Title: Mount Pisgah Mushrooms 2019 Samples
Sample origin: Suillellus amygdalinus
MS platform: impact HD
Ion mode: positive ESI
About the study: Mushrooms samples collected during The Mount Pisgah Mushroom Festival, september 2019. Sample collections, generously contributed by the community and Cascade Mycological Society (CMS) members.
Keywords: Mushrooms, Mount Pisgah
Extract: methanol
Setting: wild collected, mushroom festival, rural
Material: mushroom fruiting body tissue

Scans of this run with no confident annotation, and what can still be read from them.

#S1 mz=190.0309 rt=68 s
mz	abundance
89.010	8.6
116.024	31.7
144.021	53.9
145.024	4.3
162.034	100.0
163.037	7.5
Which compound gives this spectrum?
Likely calcium adduct ion: CaC6H13NOCl+.

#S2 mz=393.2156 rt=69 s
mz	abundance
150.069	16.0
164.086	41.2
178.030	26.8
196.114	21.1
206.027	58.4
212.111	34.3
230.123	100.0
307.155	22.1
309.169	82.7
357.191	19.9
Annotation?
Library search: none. Formula: undetermined.

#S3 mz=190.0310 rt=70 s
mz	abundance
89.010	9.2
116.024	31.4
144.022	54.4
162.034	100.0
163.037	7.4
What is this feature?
Likely calcium adduct ion: CaC6H13NOCl+.

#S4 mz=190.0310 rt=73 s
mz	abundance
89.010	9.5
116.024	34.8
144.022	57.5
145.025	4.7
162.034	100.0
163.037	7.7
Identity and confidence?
Likely calcium adduct ion: CaC6H13NOCl+.

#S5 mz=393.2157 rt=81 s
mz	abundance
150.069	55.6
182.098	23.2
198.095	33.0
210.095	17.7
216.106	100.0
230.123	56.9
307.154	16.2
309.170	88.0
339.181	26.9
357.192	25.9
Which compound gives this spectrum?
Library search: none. Formula: undetermined. Losses from the precursor: 2 H2O to 357.192.

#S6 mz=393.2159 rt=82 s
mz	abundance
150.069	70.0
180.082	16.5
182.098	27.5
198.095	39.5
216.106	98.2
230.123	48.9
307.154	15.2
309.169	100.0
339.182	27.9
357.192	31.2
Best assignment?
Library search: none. Formula: undetermined. Losses from the precursor: 3 H2O to 339.182.

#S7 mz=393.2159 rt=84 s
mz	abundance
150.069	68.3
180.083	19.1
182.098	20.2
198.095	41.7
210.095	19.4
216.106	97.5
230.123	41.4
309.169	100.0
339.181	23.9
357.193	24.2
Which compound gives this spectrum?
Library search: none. Formula: undetermined. Losses from the precursor: 2 H2O to 357.193.

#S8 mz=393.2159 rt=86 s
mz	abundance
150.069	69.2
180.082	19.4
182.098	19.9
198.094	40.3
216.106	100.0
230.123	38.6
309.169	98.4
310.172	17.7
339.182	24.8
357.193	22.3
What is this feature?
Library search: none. Formula: undetermined. Losses from the precursor: 2 H2O to 357.193, 3 H2O to 339.182.

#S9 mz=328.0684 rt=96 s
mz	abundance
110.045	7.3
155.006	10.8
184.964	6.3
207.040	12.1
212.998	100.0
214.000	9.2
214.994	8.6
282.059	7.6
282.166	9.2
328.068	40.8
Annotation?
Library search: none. Ranked ion formulas (unconfirmed): C12H15N3O6P+ 0.08.

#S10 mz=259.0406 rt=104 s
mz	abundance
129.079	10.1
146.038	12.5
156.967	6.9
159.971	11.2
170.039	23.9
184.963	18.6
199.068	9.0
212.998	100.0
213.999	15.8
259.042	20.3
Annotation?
Ion formula probably C11H13Cl2N2O+.
Peaks:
259.042: precursor
212.998: C9H7Cl2N2+ (loss of C2H6O)
159.971: C6H4Cl2N+ (loss of C5H9NO)
146.038: C6H9ClNO+ (loss of C5H4ClN)

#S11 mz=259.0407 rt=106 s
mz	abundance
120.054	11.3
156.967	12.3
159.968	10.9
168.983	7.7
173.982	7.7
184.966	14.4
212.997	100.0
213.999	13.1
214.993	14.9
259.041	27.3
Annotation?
C11H13Cl2N2O+; most likely C11H12Cl2N2O as [M+H]+. No structure assigned.
Peaks:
259.041: precursor
212.997: C9H7Cl2N2+ (loss of C2H6O)
184.966: C7H3Cl2N2+ (loss of C4H10O)

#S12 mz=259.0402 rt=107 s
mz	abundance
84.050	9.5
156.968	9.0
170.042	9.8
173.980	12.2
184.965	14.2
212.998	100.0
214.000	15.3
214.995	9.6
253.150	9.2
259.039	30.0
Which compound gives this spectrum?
Ion formula probably C11H13Cl2N2O+.
Peaks:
259.039: precursor
212.998: C9H7Cl2N2+ (loss of C2H6O)

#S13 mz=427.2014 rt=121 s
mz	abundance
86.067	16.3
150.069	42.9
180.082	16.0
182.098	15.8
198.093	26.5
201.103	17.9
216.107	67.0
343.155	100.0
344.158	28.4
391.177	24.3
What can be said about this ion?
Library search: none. Formula: undetermined.

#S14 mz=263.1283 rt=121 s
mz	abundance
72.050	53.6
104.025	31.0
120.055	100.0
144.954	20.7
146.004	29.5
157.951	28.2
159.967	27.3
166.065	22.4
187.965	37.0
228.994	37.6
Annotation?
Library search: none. Formula: undetermined. By mass alone: 120.055 C6H6N3+.

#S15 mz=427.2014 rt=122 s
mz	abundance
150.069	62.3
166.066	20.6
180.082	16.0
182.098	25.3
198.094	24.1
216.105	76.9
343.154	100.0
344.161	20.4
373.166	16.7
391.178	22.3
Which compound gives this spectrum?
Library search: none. Formula: undetermined. Losses from the precursor: 2 H2O to 391.178. By mass alone: 166.066 C12H8N+.

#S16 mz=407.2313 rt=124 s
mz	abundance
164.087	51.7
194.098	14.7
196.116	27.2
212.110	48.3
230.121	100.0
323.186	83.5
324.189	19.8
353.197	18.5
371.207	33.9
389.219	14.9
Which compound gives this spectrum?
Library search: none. Formula: undetermined. Losses from the precursor: H2O to 389.219, 3 H2O to 353.197.

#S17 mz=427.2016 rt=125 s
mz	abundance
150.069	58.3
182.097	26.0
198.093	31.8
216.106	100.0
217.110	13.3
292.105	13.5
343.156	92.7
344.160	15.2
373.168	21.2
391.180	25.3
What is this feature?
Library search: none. Ranked ion formulas (unconfirmed): C19H31N4O5S+ 0.13. Losses from the precursor: 2 H2O to 391.180, 3 H2O to 373.168.

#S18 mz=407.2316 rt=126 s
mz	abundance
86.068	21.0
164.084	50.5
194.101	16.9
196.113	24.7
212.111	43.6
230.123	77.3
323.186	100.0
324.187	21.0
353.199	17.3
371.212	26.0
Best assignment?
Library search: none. Formula: undetermined. Losses from the precursor: 3 H2O to 353.199.

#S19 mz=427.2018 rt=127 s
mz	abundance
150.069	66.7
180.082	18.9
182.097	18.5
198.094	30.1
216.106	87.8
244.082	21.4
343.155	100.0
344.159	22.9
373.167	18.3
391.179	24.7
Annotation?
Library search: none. Ranked ion formulas (unconfirmed): C19H31N4O5S+ 0.11. Losses from the precursor: 2 H2O to 391.179.

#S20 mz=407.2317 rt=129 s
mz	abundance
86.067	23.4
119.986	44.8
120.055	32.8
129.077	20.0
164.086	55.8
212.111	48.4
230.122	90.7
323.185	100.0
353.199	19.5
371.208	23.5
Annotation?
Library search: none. Formula: undetermined. Losses from the precursor: 3 H2O to 353.199. By mass alone: 120.055 C6H6N3+.

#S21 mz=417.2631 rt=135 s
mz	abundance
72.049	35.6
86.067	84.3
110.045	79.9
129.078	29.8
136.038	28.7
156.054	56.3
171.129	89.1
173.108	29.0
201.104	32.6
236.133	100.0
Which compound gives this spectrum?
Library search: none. Formula: undetermined.

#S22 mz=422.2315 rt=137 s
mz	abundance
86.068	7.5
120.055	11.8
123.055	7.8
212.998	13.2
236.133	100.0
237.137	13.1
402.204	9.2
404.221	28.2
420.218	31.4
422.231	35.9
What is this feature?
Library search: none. Formula: undetermined. Losses from the precursor: H2O to 404.221. By mass alone: 120.055 C6H6N3+.

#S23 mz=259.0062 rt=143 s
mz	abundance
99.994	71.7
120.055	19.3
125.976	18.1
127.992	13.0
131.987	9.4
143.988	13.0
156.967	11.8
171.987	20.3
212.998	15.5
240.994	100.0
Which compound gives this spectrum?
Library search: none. Formula: undetermined. Losses from the precursor: H2O to 240.994.

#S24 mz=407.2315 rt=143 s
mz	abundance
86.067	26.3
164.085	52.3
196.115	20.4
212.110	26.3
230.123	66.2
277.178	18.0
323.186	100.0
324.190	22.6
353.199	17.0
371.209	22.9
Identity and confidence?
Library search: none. Formula: undetermined. Losses from the precursor: 2 H2O to 371.209, 3 H2O to 353.199.

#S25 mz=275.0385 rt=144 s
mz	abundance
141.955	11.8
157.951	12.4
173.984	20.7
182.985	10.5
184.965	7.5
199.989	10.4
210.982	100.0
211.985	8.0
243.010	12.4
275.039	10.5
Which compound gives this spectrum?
Likely inorganic or metal-containing ion.

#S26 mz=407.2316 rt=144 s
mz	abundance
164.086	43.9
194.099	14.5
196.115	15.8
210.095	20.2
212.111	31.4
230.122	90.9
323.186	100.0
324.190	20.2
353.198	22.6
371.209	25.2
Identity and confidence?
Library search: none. Formula: undetermined. Losses from the precursor: 2 H2O to 371.209, 3 H2O to 353.198.

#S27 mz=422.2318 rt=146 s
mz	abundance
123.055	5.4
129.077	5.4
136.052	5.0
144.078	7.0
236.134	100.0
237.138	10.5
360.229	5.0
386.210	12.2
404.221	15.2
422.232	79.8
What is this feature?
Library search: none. Formula: undetermined. Losses from the precursor: H2O to 404.221, 2 H2O to 386.210.

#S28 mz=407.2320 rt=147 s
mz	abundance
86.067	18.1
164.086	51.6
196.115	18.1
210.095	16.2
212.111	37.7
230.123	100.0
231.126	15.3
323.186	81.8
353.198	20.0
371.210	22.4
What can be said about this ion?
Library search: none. Formula: undetermined. Losses from the precursor: 2 H2O to 371.210.

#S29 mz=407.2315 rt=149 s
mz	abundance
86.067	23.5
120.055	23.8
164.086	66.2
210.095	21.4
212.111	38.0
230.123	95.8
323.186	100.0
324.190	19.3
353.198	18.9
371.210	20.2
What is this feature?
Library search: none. Formula: undetermined. Losses from the precursor: 2 H2O to 371.210, 3 H2O to 353.198. By mass alone: 120.055 C6H6N3+.

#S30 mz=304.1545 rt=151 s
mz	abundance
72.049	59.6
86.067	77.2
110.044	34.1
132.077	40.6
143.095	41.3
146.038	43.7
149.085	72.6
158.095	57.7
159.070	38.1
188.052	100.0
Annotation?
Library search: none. Formula: undetermined. Losses from the precursor: C6H10O4 to 158.095.

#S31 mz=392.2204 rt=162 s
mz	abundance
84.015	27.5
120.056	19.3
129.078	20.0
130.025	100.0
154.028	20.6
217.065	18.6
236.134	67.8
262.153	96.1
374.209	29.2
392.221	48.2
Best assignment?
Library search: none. Formula: undetermined. Losses from the precursor: H2O to 374.209. By mass alone: 120.056 C6H6N3+.

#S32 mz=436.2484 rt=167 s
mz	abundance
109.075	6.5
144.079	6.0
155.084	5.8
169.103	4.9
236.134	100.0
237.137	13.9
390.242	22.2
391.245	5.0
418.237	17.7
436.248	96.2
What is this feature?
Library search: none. Formula: undetermined. Losses from the precursor: H2O to 418.237, CH2O2 to 390.242. By mass alone: 109.075 C6H9N2+.

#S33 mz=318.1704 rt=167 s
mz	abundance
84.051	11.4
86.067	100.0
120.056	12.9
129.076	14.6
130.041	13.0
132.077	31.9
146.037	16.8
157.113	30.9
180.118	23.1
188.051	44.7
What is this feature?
Ion formula probably C18H24NO4+. This scan alone may not settle the call. Some main peaks are unassigned, so the spectrum may be mixed.

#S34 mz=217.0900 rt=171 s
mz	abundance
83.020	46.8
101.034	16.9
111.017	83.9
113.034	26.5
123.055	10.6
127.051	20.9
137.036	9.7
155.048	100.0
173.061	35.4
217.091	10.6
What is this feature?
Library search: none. Formula: undetermined.
